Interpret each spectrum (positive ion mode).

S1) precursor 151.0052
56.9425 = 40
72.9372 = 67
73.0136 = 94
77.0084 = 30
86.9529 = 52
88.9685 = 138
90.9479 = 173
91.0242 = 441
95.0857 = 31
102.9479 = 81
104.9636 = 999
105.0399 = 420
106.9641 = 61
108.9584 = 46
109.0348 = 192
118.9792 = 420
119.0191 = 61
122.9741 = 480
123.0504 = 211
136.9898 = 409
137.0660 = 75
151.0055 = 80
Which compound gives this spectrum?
Reads as iron adduct ion (FeC3H11O3+). Confidence 0.97. It comes off at 1229 s.

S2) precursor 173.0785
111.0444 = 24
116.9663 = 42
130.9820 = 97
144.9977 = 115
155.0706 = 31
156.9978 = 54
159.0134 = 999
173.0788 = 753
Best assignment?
Best ion formula, uncertain: C6H14NaO4+. Another ion of the same compound would help confirm this. Some main peaks are unassigned, so the spectrum may be mixed. It comes off at 1230 s.

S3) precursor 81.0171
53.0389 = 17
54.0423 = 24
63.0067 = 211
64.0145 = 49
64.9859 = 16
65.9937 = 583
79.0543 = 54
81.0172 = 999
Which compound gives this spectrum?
Neutral losses: H2O to 63.0067. It comes off at 1232 s.

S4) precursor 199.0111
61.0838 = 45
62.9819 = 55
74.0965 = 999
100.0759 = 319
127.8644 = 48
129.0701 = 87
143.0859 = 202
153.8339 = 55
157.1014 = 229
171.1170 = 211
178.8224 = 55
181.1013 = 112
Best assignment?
Reads as nickel adduct ion (NiC4H13O5+). A better scan would help confirm this. Confidence 0.72. It comes off at 1232 s.

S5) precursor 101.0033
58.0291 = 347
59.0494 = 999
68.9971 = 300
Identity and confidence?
Ion formula C2H6NaOS+; adduct and structure open. Another ion of the same compound would help confirm this. It comes off at 1234 s.

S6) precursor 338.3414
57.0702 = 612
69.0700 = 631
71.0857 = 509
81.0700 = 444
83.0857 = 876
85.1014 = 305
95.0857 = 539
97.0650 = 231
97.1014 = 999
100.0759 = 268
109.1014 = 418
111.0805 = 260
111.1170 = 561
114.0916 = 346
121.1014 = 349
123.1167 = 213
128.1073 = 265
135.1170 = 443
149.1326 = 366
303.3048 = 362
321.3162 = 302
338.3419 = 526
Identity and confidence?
Ion C22H44NO+, likely [M+H]+ of C22H43NO; structure open. Confidence 0.95. It comes off at 1235 s.
Peaks:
- m/z 57.0702 C4H9+
- m/z 69.0700 C5H9+
- m/z 71.0857 C5H11+
- m/z 81.0700 C6H9+
- m/z 83.0857 C6H11+
- m/z 85.1014 C6H13+
- m/z 95.0857 C7H11+
- m/z 97.0650 C6H9O+
- m/z 97.1014 C7H13+
- m/z 100.0759 C5H10NO+
- m/z 109.1014 C8H13+
- m/z 111.0805 C7H11O+
- m/z 111.1170 C8H15+
- m/z 114.0916 C6H12NO+
- m/z 121.1014 C9H13+
- m/z 123.1167 C9H15+
- m/z 128.1073 C7H14NO+
- m/z 135.1170 C10H15+
- m/z 149.1326 C11H17+
- m/z 303.3048 C22H39+ (loss of H2O + NH3)
- m/z 321.3162 C22H41O+ (loss of NH3)
- m/z 338.3419 C22H44NO+ precursor

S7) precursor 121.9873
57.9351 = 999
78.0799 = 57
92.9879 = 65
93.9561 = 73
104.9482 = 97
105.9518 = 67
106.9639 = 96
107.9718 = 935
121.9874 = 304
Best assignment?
Likely inorganic or metal-containing ion. Confidence 0.80. It comes off at 1236 s.

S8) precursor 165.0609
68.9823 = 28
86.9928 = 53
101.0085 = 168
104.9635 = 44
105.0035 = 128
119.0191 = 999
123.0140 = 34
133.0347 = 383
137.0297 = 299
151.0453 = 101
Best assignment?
Reads as magnesium adduct ion (MgC4H13O5+). Confidence 0.94. It comes off at 1236 s.

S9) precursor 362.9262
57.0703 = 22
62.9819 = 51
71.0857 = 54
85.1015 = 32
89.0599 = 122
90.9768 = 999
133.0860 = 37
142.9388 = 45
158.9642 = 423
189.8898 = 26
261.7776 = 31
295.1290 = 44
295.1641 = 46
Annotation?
Reads as salt cluster ion (C5H5O10Na6+). Confidence 0.94. It comes off at 1237 s.

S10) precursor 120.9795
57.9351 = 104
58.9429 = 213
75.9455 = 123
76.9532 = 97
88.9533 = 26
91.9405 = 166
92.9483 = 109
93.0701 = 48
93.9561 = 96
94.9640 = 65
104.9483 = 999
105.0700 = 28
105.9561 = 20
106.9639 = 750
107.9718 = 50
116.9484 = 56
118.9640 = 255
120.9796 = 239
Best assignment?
Likely inorganic or metal-containing ion. Confidence 0.80. It comes off at 1237 s.

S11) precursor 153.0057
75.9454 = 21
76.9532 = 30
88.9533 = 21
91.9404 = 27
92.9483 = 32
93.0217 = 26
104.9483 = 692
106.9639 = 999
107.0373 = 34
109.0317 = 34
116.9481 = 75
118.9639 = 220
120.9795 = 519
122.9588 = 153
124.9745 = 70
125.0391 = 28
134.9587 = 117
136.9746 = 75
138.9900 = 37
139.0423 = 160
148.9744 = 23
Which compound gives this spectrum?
Likely inorganic or metal-containing ion. Confidence 0.80. It comes off at 1238 s.

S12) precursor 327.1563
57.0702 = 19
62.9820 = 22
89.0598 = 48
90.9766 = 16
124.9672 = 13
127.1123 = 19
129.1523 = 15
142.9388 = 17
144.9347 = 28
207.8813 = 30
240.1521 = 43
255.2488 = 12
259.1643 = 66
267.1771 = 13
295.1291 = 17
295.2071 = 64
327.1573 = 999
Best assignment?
Best ion formula, uncertain: C18H24NaO4+. A better scan would help confirm this. It comes off at 1238 s.

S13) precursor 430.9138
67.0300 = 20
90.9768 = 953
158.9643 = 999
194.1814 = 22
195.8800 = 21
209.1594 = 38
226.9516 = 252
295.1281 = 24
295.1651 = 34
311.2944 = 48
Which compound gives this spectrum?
Reads as salt cluster ion (C6H6O12Na7+). Confidence 0.84. It comes off at 1239 s.

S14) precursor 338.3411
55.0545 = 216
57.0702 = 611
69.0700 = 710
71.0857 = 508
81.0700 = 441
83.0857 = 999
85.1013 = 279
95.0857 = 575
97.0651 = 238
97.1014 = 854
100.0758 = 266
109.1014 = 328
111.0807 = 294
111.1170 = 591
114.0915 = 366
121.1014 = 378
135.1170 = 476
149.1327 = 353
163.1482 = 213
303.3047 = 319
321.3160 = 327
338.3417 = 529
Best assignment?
Ion C22H44NO+, likely [M+H]+ of C22H43NO; structure open. Likely class: Fatty Acyls. Confidence 0.95. It comes off at 1246 s.
Peaks:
- m/z 55.0545 C4H7+
- m/z 57.0702 C4H9+
- m/z 69.0700 C5H9+
- m/z 71.0857 C5H11+
- m/z 81.0700 C6H9+
- m/z 83.0857 C6H11+
- m/z 85.1013 C6H13+
- m/z 95.0857 C7H11+
- m/z 97.0651 C6H9O+
- m/z 97.1014 C7H13+
- m/z 100.0758 C5H10NO+
- m/z 109.1014 C8H13+
- m/z 111.0807 C7H11O+
- m/z 111.1170 C8H15+
- m/z 114.0915 C6H12NO+
- m/z 121.1014 C9H13+
- m/z 135.1170 C10H15+
- m/z 149.1327 C11H17+
- m/z 163.1482 C12H19+
- m/z 303.3047 C22H39+ (loss of H2O + NH3)
- m/z 321.3160 C22H41O+ (loss of NH3)
- m/z 338.3417 C22H44NO+ precursor

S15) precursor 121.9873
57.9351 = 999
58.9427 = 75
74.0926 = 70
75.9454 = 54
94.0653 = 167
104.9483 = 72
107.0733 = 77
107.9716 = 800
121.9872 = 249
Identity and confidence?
Likely inorganic or metal-containing ion. Confidence 0.80. It comes off at 1247 s.

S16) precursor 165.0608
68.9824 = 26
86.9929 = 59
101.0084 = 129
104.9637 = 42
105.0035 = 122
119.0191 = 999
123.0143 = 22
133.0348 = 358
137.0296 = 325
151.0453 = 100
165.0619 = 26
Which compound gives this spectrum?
Reads as magnesium adduct ion (MgC4H13O5+). Confidence 0.94. It comes off at 1247 s.

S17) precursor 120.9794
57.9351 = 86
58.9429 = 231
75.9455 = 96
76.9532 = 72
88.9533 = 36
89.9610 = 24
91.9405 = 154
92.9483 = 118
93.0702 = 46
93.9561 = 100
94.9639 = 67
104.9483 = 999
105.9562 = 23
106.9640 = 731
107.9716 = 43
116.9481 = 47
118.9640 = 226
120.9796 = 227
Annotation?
Likely inorganic or metal-containing ion. Confidence 0.80. It comes off at 1248 s.

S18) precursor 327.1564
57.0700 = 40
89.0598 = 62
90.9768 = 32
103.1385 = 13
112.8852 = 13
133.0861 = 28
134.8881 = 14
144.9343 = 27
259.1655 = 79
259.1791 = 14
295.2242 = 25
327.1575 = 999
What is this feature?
Ion C18H24NaO4+, likely [M+Na]+ of C18H24O4; structure open. It comes off at 1250 s.

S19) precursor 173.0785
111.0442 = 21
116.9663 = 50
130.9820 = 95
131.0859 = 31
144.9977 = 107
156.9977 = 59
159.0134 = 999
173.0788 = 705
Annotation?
Best ion formula, uncertain: C6H14NaO4+. Another ion of the same compound would help confirm this. Some main peaks are unassigned, so the spectrum may be mixed. It comes off at 1251 s.

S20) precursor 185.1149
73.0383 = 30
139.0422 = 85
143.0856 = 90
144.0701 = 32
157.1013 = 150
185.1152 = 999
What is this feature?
Unknown. It comes off at 1253 s.

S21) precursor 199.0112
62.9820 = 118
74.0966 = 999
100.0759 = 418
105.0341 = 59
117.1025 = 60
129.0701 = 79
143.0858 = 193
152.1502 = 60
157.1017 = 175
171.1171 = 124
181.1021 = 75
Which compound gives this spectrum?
Likely inorganic or metal-containing ion. A better scan would help confirm this. Confidence 0.78. It comes off at 1255 s.

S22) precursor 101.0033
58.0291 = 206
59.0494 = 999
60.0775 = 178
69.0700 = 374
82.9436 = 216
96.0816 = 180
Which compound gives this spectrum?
Best ion formula, uncertain: C2H6NaOS+. Another ion of the same compound would help confirm this. It comes off at 1256 s.

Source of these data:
Mass spectrometer: Q Exactive HF
Preparation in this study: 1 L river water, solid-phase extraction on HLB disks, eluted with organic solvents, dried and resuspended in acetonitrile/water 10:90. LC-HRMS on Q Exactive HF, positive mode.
Run details: material: river surface water; method: LC-HRMS Q Exactive HF, positive mode; setting: river, Luxembourg monitoring; extract: solid-phase extraction (HLB disk), acetonitrile/water 10:90
Title: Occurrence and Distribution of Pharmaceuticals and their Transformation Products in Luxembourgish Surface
